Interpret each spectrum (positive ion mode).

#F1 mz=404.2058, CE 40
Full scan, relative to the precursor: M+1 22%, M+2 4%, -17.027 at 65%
[69.0342,3]
[91.0547,4] "C7H7+"
[93.0704,5] "C7H9+"
[105.0704,30] "C8H9+"
[106.0737,16]
[118.0651,7]
[121.0648,8] "C8H9O+"
[122.0683,4]
[132.0809,11]
[144.0806,6]
[145.0883,3]
[158.0966,6] "C11H12N+"
[159.1044,4]
[174.1276,100] "C12H16N+"
[217.1746,14]
[268.1249,4]
[347.2473,9]
[388.1825,21]
Call: The ion is C22H30NO6+. This scan alone may not settle the call. (p = 0.97). Retention time: 2.8 min.

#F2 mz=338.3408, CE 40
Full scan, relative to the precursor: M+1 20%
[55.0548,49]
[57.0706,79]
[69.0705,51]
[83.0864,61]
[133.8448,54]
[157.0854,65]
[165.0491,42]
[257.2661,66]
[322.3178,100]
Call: Tentative composition C22H44NO+. Some main peaks are unassigned, so the spectrum may be mixed. Retention time: 2.6 min.

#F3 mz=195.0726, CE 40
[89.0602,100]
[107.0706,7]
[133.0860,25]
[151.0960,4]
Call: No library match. No confident formula. The spectrum may be mixed. Retention time: 3.8 min.

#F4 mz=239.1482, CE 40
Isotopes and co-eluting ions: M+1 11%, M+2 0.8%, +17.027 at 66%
[89.0601,100] "C4H9O2+ (C6H14O4 lost)"
[90.0635,58]
[133.0858,33] "C6H13O3+ (C4H10O3 lost)"
[133.8418,11]
[134.0892,33]
[186.9370,15]
Call: [M+H]+ of C10H22O6; best candidate, uncertain: pentaethylene glycol, OCCOCCOCCOCCOCCO. (p = 0.66). Retention time: 3.4 min.
Chance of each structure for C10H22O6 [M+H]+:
  pentaethylene glycol, OCCOCCOCCOCCOCCO, p=0.66
  none of these, p=0.34

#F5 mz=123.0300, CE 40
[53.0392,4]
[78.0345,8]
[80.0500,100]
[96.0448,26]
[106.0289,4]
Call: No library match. No confident formula. The spectrum may be mixed. Retention time: 4.6 min.

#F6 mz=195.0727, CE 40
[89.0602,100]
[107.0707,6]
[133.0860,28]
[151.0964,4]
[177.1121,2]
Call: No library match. No confident formula. The spectrum may be mixed. Retention time: 3.6 min.

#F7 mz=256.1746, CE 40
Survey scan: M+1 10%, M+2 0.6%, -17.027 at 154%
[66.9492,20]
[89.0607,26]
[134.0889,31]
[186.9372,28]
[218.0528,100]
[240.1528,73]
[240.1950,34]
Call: Tentative composition C10H26NO6+. This ion alone may not settle the call. Some main peaks are unassigned, so the spectrum may be mixed. Retention time: 3.4 min.

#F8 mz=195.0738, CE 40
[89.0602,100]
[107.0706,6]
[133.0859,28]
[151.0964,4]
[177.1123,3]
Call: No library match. No confident formula. The spectrum may be mixed. Retention time: 3.6 min.

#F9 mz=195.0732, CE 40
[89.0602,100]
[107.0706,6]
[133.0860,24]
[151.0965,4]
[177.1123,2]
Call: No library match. No confident formula. The spectrum may be mixed. Retention time: 3.7 min.

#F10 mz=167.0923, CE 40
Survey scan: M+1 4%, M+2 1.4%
[81.0452,59] "C4H5N2+ (C3H6N2O lost)"
[133.8349,23]
[139.0977,30] "C6H11N4+ (CO lost)"
[167.0929,100] "C7H11N4O+ (precursor)"
Call: Ion C7H11N4O+, likely [M+H]+ of C7H10N4O; structure open. (p = 0.72). Retention time: 4.5 min.
Chance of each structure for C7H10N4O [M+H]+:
  4-amino-5-formamidomethyl-2-methylpyrimidine, Cc1ncc(CNC=O)c(N)n1, p=0.30
  2-methoxy-5,6,7,8-tetrahydropteridine, COc1ncc2c(n1)NCCN2, p=0.07
  Cc1cnc(CNC=O)nc1N (in silico), p=0.05
  none of these, p=0.58

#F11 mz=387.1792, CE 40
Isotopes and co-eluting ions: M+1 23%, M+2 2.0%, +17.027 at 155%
[55.0549,13] "C4H7+"
[57.0705,9] "C4H9+"
[71.0862,9] "C5H11+"
[79.0547,9] "C6H7+"
[80.0579,4]
[83.0496,9] "C5H7O+"
[95.0495,4] "C6H7O+"
[101.0603,11] "C5H9O2+"
[103.0547,5] "C8H7+"
[105.0703,100] "C8H9+"
[106.0736,55]
[111.0443,11] "C6H7O2+"
[121.0651,3]
[129.0547,37] "C6H9O3+"
[147.0651,45] "C6H11O4+"
[241.1791,9]
[259.1905,15]
[371.3146,23]
Call: Tentative composition C22H27O6+. (p = 0.54). Retention time: 2.8 min.
Chance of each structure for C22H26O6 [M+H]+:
  Cc1ccc(C2OC3COC(c4ccc(C)cc4)OC3C(C(O)CO)O2)cc1, p=0.38
  none of these, p=0.62

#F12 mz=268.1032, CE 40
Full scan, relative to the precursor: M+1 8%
[69.0455,8] "C3H5N2+ (C7H9N3O4 lost)"
[113.0710,11] "C5H9N2O+ (C5H5N3O3 lost)"
[136.0619,100] "C5H6N5+ (C5H8O4 lost)"
[186.9451,10]
[217.8337,42]
[226.1960,8]
[268.1035,13] "C10H14N5O4+ (precursor)"
Call: Tentative composition C10H14N5O4+. (p = 0.72). Retention time: 5.6 min.
Chance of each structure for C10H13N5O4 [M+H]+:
  2-(hydroxymethyl)-5-(2-imino-1H-purin-9-yl)oxolane-3,4-diol, N=c1nc2c(c[nH]1)ncn2C1OC(CO)C(O)C1O, p=0.10
  Adenosine, Nc1ncnc2c1ncn2C1OC(CO)C(O)C1O, p=0.04
  none of these, p=0.86

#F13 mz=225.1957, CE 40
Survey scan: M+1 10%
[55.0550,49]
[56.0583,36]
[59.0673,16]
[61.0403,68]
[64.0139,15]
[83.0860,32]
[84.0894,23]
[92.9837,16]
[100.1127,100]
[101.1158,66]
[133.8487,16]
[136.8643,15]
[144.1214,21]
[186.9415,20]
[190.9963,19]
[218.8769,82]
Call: [M+H]+ of C13H24N2O; best candidate, uncertain: Dicyclohexylurea, O=C(NC1CCCCC1)NC1CCCCC1. Some main peaks are unassigned, so the spectrum may be mixed. Retention time: 3.0 min.

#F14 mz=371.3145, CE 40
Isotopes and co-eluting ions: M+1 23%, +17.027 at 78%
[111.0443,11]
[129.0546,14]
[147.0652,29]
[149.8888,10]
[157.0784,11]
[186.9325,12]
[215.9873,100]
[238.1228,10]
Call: Tentative composition C22H43O4+. Some main peaks are unassigned, so the spectrum may be mixed. Retention time: 2.5 min.

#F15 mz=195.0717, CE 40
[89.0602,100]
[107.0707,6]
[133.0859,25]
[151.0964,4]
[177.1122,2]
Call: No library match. No confident formula. The spectrum may be mixed. Retention time: 3.6 min.

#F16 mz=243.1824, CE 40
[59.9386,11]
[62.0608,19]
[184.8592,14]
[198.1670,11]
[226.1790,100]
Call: Reads as multiply charged ion. This ion alone may not settle the call. (p = 0.90). Retention time: 3.1 min.

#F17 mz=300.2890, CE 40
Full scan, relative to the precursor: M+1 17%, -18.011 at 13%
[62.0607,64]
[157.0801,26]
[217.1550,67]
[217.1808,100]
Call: The ion is C18H38NO2+. Some main peaks are unassigned, so the spectrum may be mixed. Retention time: 2.8 min.

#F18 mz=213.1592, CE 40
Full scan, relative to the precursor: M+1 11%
[55.0549,13] "C4H7+ (C7H14N2O2 lost)"
[56.0584,7]
[70.0657,14] "C4H8N+ (C7H13NO2 lost)"
[71.0692,6]
[84.0894,5]
[88.0763,100] "C4H10NO+ (C7H11NO lost)"
[89.0795,54]
[94.9045,4]
[95.0861,6] "C7H11+ (C4H10N2O2 lost)"
[132.0848,9]
[161.1314,5]
Call: Ion C11H21N2O2+, likely [M+H]+ of C11H20N2O2; structure open. (p = 0.79). Retention time: 3.1 min.

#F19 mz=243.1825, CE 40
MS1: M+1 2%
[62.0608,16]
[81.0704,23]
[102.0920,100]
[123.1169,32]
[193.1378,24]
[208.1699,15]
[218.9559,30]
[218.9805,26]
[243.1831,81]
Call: Reads as multiply charged ion. This ion alone may not settle the call. (p = 0.90). Retention time: 2.9 min.

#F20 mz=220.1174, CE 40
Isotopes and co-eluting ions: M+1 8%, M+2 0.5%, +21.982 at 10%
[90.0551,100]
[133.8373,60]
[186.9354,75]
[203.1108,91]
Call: Ion C9H18NO5+, likely [M+H]+ of C9H17NO5; structure open. Retention time: 5.9 min.

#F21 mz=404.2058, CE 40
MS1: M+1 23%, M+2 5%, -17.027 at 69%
[88.0762,94]
[91.0546,61] "C7H7+"
[105.0702,43] "C8H9+"
[106.0736,24]
[107.0496,41] "C7H7O+"
[119.0491,17] "C8H7O+"
[121.0652,14] "C8H9O+"
[122.0686,14]
[154.0771,19]
[174.1276,44] "C12H16N+"
[175.1307,45]
[181.0656,11] "C13H9O+"
[213.0906,51]
[217.7505,11]
[225.0912,100] "C15H13O2+ (C7H17NO4 lost)"
[319.1330,41] "C21H19O3+ (CH11NO3 lost)"
[353.4335,12]
[389.1850,32] "C21H27NO6+•"
Call: The ion is C22H30NO6+. This scan alone may not settle the call. (p = 0.98). Retention time: 2.9 min.

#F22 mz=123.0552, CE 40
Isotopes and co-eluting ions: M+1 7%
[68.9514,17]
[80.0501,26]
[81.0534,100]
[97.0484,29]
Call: Tentative composition C6H7N2O+. Some main peaks are unassigned, so the spectrum may be mixed. Retention time: 4.4 min.

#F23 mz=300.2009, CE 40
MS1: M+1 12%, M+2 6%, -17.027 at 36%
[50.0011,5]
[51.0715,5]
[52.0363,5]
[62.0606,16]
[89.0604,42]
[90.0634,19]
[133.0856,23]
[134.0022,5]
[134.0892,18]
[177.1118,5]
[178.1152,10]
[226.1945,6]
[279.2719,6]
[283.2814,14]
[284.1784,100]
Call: The ion is C12H30NO7+. Some main peaks are unassigned, so the spectrum may be mixed. Retention time: 3.4 min.

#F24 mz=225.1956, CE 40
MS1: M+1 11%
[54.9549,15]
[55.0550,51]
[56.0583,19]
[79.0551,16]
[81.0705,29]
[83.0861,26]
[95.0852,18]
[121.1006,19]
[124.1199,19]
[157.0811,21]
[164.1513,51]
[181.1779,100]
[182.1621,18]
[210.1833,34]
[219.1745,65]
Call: The ion is C13H25N2O+. This scan alone may not settle the call. Some main peaks are unassigned, so the spectrum may be mixed. Retention time: 3.2 min.

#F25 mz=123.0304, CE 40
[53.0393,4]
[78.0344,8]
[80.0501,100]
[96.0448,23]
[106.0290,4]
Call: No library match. No confident formula. The spectrum may be mixed. Retention time: 4.5 min.

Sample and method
MS platform: Thermo Q Exactive Orbitrap
Study design: Cell culture medium (DMEM with 10% fetal bovine serum) was treated with or without hydrogen peroxide to find catabolic products of tryptophan. The metabolomes of treated and untreated medium were compared by untargeted LC-MS.
Material: DMEM with 10% fetal bovine serum
Run type: medium control
Run details: chromatography: HILIC; SeQuant ZIC-pHILIC 5um polymer, 150x2.1mm; group: +DON
Data set: Identifying a tryptophan derivative in hydrogen peroxide-treated cell culture medium
